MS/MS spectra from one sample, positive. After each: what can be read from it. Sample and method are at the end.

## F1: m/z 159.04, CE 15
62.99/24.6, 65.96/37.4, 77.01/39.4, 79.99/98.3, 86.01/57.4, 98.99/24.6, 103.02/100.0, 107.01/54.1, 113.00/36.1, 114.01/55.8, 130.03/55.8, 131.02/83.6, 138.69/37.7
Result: Tentative composition C10H7O2+. The call may need more than this one scan. Retention 229 s.

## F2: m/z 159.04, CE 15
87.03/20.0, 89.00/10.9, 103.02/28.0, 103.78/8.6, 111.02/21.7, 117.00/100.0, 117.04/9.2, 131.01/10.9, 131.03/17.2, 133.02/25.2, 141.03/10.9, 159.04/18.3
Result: Tentative composition C10H7O2+. The call may need more than this one scan. Retention 188 s.

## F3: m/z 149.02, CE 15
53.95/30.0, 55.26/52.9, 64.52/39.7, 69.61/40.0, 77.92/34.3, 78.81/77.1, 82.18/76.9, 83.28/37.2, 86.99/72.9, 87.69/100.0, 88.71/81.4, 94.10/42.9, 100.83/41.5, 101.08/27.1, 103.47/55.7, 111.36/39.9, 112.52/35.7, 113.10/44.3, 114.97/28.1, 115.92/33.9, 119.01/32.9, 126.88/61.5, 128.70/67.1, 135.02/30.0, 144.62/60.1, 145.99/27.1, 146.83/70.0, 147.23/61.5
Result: Tentative composition C8H5O3+. The call may need more than this one scan. Retention 427 s.

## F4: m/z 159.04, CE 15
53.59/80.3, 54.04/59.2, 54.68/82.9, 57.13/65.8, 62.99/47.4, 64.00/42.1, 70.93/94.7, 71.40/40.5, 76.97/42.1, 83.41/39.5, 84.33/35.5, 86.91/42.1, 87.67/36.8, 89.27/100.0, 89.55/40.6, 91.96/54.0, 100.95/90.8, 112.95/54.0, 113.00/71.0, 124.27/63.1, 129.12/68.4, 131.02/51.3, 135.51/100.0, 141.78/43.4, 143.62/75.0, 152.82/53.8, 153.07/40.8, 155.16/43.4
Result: Tentative composition C10H7O2+. The call may need more than this one scan. Retention 444 s.

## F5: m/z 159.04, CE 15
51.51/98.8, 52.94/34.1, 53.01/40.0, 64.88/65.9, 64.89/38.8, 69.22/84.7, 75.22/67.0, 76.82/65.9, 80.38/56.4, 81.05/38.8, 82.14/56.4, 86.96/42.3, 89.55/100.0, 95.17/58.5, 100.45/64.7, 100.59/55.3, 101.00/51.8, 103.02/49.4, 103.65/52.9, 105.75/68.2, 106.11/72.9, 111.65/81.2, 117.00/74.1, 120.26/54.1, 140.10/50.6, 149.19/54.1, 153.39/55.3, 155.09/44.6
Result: Tentative composition C10H7O2+. The call may need more than this one scan. Retention 208 s.

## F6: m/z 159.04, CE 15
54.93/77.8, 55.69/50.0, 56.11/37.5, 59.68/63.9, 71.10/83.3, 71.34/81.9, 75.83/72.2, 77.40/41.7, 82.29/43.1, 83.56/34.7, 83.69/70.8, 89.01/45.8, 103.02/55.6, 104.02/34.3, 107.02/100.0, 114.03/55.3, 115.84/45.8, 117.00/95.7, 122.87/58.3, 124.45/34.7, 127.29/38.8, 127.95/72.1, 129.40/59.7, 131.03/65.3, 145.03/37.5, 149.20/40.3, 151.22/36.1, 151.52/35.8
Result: Tentative composition C10H7O2+. The call may need more than this one scan. Retention 465 s.

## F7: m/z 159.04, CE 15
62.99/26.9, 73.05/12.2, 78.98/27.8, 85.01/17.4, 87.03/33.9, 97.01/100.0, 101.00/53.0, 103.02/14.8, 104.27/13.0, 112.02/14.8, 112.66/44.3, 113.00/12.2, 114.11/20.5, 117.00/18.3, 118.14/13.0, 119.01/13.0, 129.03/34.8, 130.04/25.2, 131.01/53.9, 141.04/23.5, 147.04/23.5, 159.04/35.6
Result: Tentative composition C10H7O2+. The call may need more than this one scan. Retention 343 s.

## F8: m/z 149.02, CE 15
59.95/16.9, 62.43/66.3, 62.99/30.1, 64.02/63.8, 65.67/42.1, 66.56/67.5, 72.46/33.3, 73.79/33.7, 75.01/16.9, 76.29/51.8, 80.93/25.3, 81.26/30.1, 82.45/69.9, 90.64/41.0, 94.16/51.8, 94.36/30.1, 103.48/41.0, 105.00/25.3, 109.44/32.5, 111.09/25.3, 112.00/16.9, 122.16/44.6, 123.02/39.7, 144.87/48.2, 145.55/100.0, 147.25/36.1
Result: Tentative composition C8H5O3+. The call may need more than this one scan. Retention 440 s.

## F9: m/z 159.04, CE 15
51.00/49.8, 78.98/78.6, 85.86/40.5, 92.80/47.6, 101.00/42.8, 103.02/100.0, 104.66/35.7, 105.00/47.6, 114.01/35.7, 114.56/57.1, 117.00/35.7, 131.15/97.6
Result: Tentative composition C10H7O2+. The call may need more than this one scan. Retention 54 s.

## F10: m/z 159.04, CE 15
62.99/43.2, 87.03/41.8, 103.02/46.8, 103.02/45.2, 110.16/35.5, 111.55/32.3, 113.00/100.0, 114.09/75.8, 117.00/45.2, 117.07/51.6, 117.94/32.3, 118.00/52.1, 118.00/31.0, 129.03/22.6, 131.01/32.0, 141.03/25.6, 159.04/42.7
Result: Tentative composition C10H7O2+. The call may need more than this one scan. Retention 24 s.

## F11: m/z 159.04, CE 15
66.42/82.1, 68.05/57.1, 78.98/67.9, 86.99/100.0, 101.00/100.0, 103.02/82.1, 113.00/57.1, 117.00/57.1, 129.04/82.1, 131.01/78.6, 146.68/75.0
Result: Tentative composition C10H7O2+. The call may need more than this one scan. Retention 64 s.

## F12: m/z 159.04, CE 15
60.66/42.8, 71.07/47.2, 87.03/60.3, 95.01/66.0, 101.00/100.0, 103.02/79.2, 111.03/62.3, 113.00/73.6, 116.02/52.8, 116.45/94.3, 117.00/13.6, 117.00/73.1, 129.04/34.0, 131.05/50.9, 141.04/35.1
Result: Tentative composition C10H7O2+. The call may need more than this one scan. Retention 272 s.

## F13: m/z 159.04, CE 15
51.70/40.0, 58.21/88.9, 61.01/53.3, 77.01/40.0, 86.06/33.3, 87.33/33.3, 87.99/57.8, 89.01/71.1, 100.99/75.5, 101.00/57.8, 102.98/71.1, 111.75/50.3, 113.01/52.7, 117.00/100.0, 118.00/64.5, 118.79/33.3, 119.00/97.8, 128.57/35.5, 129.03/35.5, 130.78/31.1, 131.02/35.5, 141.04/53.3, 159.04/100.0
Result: Tentative composition C10H7O2+. The call may need more than this one scan. Retention 44 s.

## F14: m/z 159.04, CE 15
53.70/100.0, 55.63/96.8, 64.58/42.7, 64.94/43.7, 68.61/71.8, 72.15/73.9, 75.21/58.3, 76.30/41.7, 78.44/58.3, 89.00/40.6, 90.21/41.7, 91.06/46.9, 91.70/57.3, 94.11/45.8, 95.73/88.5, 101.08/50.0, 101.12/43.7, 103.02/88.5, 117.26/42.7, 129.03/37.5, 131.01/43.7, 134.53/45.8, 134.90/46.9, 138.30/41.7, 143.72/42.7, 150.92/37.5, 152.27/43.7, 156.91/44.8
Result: Tentative composition C10H7O2+. The call may need more than this one scan. Retention 271 s.

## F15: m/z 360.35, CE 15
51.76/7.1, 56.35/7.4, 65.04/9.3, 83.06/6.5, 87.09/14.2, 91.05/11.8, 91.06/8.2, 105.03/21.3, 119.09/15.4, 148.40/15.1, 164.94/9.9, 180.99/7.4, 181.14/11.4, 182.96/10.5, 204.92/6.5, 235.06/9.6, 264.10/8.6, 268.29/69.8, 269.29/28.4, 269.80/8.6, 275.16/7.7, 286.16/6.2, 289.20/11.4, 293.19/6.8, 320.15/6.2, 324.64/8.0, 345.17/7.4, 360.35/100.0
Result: Tentative composition C21H46NO3+. The call may need more than this one scan. Retention 148 s.

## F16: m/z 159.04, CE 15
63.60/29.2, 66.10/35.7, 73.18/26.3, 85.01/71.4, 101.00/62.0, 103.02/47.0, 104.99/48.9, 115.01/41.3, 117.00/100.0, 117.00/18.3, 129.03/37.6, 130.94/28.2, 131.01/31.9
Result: Tentative composition C10H7O2+. The call may need more than this one scan. Retention 96 s.

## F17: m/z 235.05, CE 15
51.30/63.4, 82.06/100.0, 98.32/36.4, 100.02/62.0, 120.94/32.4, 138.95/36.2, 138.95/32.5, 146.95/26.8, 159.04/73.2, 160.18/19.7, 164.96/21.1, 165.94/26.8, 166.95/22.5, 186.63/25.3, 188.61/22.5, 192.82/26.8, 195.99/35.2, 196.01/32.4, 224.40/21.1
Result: Tentative composition C11H11N2O2S+. The call may need more than this one scan. Retention 445 s.

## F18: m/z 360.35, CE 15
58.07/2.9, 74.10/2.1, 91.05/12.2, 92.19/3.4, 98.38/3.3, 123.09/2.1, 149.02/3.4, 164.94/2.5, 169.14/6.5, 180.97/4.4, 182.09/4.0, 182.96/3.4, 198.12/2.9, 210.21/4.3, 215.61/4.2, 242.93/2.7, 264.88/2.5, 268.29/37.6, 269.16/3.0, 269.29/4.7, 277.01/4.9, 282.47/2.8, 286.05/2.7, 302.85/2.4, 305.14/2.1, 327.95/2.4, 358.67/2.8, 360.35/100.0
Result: Tentative composition C21H46NO3+. The call may need more than this one scan. Retention 242 s.

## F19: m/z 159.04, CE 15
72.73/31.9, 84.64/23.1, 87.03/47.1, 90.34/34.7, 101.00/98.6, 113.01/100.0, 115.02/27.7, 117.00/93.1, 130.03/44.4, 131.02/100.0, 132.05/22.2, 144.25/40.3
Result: Tentative composition C10H7O2+. The call may need more than this one scan. Retention 65 s.

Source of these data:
Acquired on: Waters SYNAPT G2-S
